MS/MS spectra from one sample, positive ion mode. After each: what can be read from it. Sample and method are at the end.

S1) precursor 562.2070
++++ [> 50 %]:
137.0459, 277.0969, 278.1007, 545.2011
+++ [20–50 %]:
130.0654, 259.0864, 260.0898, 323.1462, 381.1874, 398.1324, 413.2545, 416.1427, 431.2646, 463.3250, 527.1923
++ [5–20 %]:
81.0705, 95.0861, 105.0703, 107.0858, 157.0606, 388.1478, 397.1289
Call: Small ions: 157.0606 C6H9N2O3+, 137.0459 C5H5N4O+, 130.0654 C9H8N+, 107.0858 C8H11+, 105.0703 C8H9+, 95.0861 C7H11+. Often a marker: 130.0654 (indole methylene); isomers are possible. Elutes at 10.0 min.

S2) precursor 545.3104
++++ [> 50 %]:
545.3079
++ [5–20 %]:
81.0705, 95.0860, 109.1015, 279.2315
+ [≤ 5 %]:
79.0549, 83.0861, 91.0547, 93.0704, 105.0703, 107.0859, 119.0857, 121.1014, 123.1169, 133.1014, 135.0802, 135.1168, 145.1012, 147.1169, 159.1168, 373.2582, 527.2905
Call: Small ions: 159.1168 C12H15+, 147.1169 C11H15+, 145.1012 C11H13+, 135.1168 C10H15+, 135.0802 C9H11O+, 133.1014 C10H13+, 123.1169 C9H15+, 121.1014 C9H13+, 119.0857 C9H11+, 109.1015 C8H13+, 107.0859 C8H11+, 105.0703 C8H9+, 95.0860 C7H11+, 93.0704 C7H9+, 91.0547 C7H7+, 83.0861 C6H11+. Often a marker: 91.0547 (benzyl or tropylium); isomers are possible. Elutes at 10.0 min.

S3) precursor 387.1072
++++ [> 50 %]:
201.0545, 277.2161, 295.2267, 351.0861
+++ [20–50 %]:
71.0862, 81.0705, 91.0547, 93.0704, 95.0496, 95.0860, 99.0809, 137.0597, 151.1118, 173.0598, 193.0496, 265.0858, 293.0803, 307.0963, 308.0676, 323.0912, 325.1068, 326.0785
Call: Best ion formula, uncertain: C20H19O8+. Elutes at 10.0 min.
Chance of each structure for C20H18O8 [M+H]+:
  DCA-CC, COc1cc(C2Oc3c(OC)cc(C=CC(=O)O)cc3C2C(=O)O)ccc1O: 32%
  not listed: 68%
Assigned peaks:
  71.0862 = C5H11+
  81.0705 = C6H9+
  91.0547 = C7H7+
  93.0704 = C7H9+
  95.0496 = C6H7O+
  95.0860 = C7H11+
  99.0809 = C6H11O+
  137.0597 = C8H9O2+
  173.0598 = C11H9O2+
  193.0496 = C10H9O4+ (loss of C10H10O4)
  201.0545 = C12H9O3+ (loss of C8H10O5)
  265.0858 = C17H13O3+ (loss of C3H6O5)
  293.0803 = C18H13O4+ (loss of C2H6O4)
  307.0963 = C19H15O4+ (loss of CH4O4)
  308.0676 = C18H12O5+•
  323.0912 = C19H15O5+ (loss of CH2O2 + H2O)
  325.1068 = C19H17O5+ (loss of CH2O3)
  326.0785 = C18H14O6+•
  351.0861 = C20H15O6+ (loss of 2 H2O)

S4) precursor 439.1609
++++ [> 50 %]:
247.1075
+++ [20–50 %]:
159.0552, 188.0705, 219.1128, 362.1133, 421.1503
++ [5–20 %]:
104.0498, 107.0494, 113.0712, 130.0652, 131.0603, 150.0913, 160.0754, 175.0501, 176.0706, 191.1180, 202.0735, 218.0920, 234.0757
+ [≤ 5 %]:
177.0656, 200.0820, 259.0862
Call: Tentatively O-thaxtomin A, CN1C(=O)C(O)(Cc2ccccc2O)N(C)C(=O)C1Cc1c[nH]c2cccc([N+](=O)[O-])c12 or a related isomer (C22H22N4O6, [M+H]+). Class: Carboxylic acids and derivatives. Elutes at 10.0 min.
Assigned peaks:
  104.0498 = C7H6N+
  107.0494 = C7H7O+
  113.0712 = C5H9N2O+
  130.0652 = C9H8N+
  131.0603 = C8H7N2+
  150.0913 = C9H12NO+
  159.0552 = C9H7N2O+
  160.0754 = C10H10NO+
  175.0501 = C9H7N2O2+
  176.0706 = C10H10NO2+
  177.0656 = C9H9N2O2+
  188.0705 = C11H10NO2+
  191.1180 = C11H15N2O+
  200.0820 = C11H10N3O+
  218.0920 = C11H12N3O2+
  219.1128 = C12H15N2O2+
  234.0757 = C12H12NO4+
  247.1075 = C13H15N2O3+ (loss of C9H8N2O3)
  259.0862 = C17H11N2O+ (loss of C5H12N2O5)
  362.1133 = C20H16N3O4+ (loss of C2H7NO2)
  421.1503 = C22H21N4O5+ (loss of H2O)

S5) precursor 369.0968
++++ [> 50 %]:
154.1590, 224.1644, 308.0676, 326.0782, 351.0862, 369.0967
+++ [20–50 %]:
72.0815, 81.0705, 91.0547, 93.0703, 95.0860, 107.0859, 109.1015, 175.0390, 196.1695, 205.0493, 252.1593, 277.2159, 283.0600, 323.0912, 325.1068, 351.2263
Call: Likely formula C20H16O7 ([M+H]+, ion C20H17O7+). Elutes at 10.0 min.
Assigned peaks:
  81.0705 = C6H9+
  91.0547 = C7H7+
  93.0703 = C7H9+
  107.0859 = C8H11+
  175.0390 = C10H7O3+ (loss of C10H10O4)
  205.0493 = C11H9O4+ (loss of C9H8O3)
  283.0600 = C16H11O5+ (loss of C4H6O2)
  308.0676 = C18H12O5+•
  323.0912 = C19H15O5+ (loss of CH2O2)
  325.1068 = C19H17O5+ (loss of CO2)
  326.0782 = C18H14O6+•
  351.0862 = C20H15O6+ (loss of H2O)
  369.0967 = C20H17O7+ precursor

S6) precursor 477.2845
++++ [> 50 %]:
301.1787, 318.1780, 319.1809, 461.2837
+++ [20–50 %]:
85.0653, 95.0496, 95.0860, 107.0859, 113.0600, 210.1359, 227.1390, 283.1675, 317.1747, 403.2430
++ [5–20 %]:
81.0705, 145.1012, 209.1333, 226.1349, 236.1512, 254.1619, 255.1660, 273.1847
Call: The ion is C27H41O7+. Elutes at 10.3 min.

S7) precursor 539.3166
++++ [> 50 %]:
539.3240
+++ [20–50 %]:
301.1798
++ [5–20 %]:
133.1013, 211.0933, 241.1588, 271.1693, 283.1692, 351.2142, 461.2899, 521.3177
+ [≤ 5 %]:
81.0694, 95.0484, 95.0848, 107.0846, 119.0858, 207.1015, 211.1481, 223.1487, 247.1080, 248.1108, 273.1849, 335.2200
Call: Small ions: 133.1013 C10H13+, 119.0858 C9H11+. Elutes at 10.3 min.

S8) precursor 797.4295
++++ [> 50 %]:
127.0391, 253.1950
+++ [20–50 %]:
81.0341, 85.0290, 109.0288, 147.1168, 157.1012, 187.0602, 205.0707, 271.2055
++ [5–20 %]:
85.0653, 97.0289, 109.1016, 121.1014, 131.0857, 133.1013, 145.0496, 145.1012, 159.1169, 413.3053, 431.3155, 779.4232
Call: Likely formula C41H64O15 ([M+H]+, ion C41H65O15+). Class: Steroids and steroid derivatives. Elutes at 10.3 min.
Assigned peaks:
  81.0341 = C5H5O+
  85.0290 = C4H5O2+
  85.0653 = C5H9O+
  97.0289 = C5H5O2+
  109.0288 = C6H5O2+
  109.1016 = C8H13+
  121.1014 = C9H13+
  127.0391 = C6H7O3+
  131.0857 = C10H11+
  133.1013 = C10H13+
  145.0496 = C6H9O4+
  145.1012 = C11H13+
  147.1168 = C11H15+
  157.1012 = C12H13+
  159.1169 = C12H15+
  187.0602 = C8H11O5+
  205.0707 = C8H13O6+
  253.1950 = C19H25+
  271.2055 = C19H27O+
  413.3053 = C27H41O3+
  431.3155 = C27H43O4+
  779.4232 = C41H63O14+ (loss of H2O)

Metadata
Species: Streptomyces scabies
MS platform: Q Exactive
Run details: extract: methanol; genotype: knockout; medium: OBA
Project: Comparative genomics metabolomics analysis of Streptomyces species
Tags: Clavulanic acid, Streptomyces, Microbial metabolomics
